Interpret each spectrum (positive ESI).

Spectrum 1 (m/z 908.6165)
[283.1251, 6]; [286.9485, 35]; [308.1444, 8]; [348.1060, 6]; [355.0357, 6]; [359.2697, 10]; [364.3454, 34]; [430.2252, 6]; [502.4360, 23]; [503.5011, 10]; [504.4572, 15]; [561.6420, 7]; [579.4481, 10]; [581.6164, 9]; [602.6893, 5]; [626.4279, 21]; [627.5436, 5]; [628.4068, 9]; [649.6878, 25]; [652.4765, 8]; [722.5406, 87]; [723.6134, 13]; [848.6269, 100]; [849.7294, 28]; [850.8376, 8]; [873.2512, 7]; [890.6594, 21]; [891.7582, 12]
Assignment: Tentative composition C47H91NO13P+. A better scan would help confirm this. It comes off at 53.5 min.

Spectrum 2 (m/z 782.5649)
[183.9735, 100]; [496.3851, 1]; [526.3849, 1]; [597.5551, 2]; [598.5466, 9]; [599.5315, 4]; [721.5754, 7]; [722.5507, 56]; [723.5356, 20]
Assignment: Tentative composition C44H81NO8P+. A better scan would help confirm this. Some main peaks are unassigned, so the spectrum may be mixed. It comes off at 53.6 min.

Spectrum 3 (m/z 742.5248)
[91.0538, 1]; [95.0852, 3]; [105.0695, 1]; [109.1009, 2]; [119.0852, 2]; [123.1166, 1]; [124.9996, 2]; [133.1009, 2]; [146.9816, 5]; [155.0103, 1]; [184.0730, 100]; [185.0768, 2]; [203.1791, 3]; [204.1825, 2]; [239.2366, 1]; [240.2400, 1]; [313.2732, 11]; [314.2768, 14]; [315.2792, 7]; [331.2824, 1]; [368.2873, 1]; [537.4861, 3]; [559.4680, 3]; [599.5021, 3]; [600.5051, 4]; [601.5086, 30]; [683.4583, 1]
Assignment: Tentative composition C41H75NO8P+. The selected precursor is its M+2 isotope peak. (p = 0.53). It comes off at 53.6 min.

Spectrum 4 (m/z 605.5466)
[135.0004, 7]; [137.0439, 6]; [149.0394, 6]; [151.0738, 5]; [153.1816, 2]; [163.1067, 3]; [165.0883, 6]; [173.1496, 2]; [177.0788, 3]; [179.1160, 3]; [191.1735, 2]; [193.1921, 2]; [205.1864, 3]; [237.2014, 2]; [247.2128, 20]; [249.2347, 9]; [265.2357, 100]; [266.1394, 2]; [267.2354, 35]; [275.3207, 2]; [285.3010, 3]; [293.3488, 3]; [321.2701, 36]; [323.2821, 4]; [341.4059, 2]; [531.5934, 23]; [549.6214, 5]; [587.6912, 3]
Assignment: Composition C39H73O4+; not identified further. A better scan would help confirm this. It comes off at 53.5 min.

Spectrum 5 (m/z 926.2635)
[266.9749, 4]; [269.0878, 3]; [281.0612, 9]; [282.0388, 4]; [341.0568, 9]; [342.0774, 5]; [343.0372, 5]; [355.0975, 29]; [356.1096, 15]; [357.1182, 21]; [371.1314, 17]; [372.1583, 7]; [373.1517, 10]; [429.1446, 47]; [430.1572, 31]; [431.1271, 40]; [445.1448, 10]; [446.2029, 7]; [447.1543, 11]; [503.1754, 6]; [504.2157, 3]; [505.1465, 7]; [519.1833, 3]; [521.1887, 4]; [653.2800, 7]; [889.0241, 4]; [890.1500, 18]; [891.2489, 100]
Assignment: Likely siloxane background ion. A better scan would help confirm this. (p = 0.93). It comes off at 54.2 min.

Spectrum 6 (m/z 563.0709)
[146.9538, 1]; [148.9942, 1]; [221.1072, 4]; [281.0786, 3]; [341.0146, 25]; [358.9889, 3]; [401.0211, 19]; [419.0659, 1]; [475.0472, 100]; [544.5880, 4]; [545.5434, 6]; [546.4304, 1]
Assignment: Likely siloxane background ion. A better scan would help confirm this. (p = 0.93). It comes off at 54.0 min.

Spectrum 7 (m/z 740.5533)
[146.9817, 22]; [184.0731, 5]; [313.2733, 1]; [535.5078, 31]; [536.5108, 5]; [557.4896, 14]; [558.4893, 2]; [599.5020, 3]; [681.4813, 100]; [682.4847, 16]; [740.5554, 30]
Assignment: A weak lead: PC O-32:1, C40H80NO7P, [M+Na]+. (p = 0.54). It comes off at 54.5 min.
Annotated peaks: 146.9817: C2H5NaO4P+ | 681.4813: C37H71NaO7P+ | 740.5554: C40H80NNaO7P+ precursor

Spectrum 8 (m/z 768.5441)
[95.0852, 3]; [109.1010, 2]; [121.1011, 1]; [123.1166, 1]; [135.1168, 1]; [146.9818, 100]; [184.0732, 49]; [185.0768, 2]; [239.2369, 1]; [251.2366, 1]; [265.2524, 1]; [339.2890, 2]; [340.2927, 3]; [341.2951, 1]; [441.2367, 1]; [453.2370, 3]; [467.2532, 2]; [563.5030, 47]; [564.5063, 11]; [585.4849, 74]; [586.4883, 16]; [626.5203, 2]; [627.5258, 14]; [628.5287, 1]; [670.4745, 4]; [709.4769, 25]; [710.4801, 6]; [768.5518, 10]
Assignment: Tentative composition C41H80NNaO8P+. Likely class: Glycerophospholipids. (p = 0.74). It comes off at 53.8 min.
Annotated peaks: 146.9818: C2H5NaO4P+ | 563.5030: C36H67O4+ | 709.4769: C38H71NaO8P+ | 768.5518: C41H80NNaO8P+ precursor

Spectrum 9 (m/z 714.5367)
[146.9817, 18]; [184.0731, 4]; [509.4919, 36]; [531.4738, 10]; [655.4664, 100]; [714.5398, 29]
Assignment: Probably PC O-30:0, C38H78NO7P, as [M+Na]+. (p = 0.89). It comes off at 53.9 min.
Annotated peaks: 146.9817: C2H5NaO4P+ | 509.4919: C33H65O3+ | 531.4738: C33H64NaO3+ | 655.4664: C35H69NaO7P+ | 714.5398: C38H78NNaO7P+ precursor

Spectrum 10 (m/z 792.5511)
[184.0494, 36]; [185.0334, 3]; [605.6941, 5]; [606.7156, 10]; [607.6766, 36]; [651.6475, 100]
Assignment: Tentative composition C45H79NO8P+. A better scan would help confirm this. Some main peaks are unassigned, so the spectrum may be mixed. It comes off at 54.2 min.

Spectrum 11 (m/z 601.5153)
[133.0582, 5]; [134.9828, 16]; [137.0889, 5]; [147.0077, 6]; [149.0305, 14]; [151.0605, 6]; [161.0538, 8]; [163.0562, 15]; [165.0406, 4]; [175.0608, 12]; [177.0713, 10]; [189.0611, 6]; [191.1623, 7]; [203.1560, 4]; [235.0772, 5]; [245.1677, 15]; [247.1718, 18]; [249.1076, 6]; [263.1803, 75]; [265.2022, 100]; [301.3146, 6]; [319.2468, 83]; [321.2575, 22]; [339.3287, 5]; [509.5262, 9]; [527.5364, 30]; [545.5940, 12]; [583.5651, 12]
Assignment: Tentative composition C39H69O4+. A better scan would help confirm this. It comes off at 54.3 min.

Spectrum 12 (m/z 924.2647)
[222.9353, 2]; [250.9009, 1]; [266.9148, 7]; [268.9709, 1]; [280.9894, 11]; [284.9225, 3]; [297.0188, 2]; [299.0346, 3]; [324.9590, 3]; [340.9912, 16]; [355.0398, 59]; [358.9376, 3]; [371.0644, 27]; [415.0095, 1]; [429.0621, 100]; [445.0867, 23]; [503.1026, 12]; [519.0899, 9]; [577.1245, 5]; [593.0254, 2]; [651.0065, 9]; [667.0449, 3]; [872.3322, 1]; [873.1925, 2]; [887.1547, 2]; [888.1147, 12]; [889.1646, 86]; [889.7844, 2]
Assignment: Likely siloxane background ion. A better scan would help confirm this. (p = 0.93). It comes off at 54.2 min.

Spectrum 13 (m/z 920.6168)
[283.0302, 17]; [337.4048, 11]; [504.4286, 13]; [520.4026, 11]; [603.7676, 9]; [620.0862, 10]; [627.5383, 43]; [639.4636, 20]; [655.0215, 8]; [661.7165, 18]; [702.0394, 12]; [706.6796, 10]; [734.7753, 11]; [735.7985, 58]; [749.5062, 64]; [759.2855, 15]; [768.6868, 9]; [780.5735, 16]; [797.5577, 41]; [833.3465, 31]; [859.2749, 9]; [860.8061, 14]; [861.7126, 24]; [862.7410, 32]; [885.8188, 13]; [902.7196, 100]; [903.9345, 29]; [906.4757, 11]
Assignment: Tentative composition C48H91NO13P+. Some main peaks are unassigned, so the spectrum may be mixed. It comes off at 53.8 min.

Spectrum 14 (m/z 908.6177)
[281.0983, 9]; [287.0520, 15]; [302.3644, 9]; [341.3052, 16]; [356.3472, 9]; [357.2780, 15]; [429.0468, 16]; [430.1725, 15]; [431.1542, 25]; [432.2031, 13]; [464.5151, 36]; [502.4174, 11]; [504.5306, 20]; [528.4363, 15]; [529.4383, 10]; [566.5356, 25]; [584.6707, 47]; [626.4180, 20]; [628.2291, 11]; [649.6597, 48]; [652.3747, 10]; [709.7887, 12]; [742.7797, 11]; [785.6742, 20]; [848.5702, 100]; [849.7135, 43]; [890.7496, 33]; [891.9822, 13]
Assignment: Tentative composition C47H91NO13P+. It comes off at 54.5 min.

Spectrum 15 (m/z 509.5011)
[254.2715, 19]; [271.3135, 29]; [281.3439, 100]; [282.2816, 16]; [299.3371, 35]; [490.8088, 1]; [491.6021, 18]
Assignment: Composition C32H65N2O2+; not identified further. A better scan would help confirm this. It comes off at 54.2 min.

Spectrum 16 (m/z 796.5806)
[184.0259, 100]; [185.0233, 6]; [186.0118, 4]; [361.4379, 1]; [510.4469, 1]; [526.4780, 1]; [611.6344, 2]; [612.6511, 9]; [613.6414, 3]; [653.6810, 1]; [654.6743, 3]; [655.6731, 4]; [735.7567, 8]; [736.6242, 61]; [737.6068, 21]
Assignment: Tentative composition C45H83NO8P+. A better scan would help confirm this. It comes off at 54.5 min.

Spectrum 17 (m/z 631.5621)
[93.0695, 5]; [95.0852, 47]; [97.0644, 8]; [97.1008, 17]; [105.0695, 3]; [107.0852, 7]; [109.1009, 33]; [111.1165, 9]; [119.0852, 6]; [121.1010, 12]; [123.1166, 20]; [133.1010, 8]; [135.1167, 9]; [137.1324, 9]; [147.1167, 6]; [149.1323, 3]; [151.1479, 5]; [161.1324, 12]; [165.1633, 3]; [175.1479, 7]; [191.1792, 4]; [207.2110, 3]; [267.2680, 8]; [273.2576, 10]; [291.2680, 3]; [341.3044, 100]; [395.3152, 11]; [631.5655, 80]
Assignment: Ion C41H75O4+, likely [M+H-H2O]+ of C41H76O5; structure open. Likely class: Glycerolipids. (p = 0.91). It comes off at 54.4 min.
Annotated peaks: 93.0695: C7H9+ | 95.0852: C7H11+ | 97.0644: C6H9O+ | 97.1008: C7H13+ | 107.0852: C8H11+ | 109.1009: C8H13+ | 111.1165: C8H15+ | 119.0852: C9H11+ | 121.1010: C9H13+ | 123.1166: C9H15+ | 133.1010: C10H13+ | 135.1167: C10H15+ | 137.1324: C10H17+ | 147.1167: C11H15+ | 151.1479: C11H19+ | 161.1324: C12H17+ | 175.1479: C13H19+ | 267.2680: C18H35O+ | 273.2576: C20H33+ | 341.3044: C21H41O3+ | 395.3152: C24H43O4+ | 631.5655: C41H75O4+ precursor

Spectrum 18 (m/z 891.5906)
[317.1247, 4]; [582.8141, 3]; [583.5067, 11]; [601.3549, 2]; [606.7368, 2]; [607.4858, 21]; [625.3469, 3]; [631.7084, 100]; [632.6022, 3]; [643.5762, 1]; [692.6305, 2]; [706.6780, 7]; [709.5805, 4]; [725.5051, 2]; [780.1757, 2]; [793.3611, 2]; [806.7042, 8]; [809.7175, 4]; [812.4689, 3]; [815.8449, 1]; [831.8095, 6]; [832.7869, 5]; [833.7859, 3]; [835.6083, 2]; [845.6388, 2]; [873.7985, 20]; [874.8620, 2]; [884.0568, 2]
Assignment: Tentative composition C47H88O13P+. This ion alone may not settle the call. Some main peaks are unassigned, so the spectrum may be mixed. It comes off at 53.7 min.

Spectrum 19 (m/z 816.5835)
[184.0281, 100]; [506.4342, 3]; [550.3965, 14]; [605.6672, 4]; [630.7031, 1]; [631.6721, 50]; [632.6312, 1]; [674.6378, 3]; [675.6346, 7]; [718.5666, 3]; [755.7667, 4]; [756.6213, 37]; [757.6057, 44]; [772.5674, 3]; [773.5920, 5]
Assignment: Tentative composition C46H84NNaO7P+. This ion alone may not settle the call. Some main peaks are unassigned, so the spectrum may be mixed. It comes off at 54.4 min.

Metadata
Sample origin: Homo sapiens
MS platform: LTQ Orbitrap Velos
Study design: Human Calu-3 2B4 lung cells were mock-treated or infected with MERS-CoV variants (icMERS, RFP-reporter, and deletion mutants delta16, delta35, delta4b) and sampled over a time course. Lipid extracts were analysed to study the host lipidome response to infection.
Sample: material: Calu-3 2B4 cells; time: 18 hours; treatment: mock infection; method: lipidomics, positive mode
Data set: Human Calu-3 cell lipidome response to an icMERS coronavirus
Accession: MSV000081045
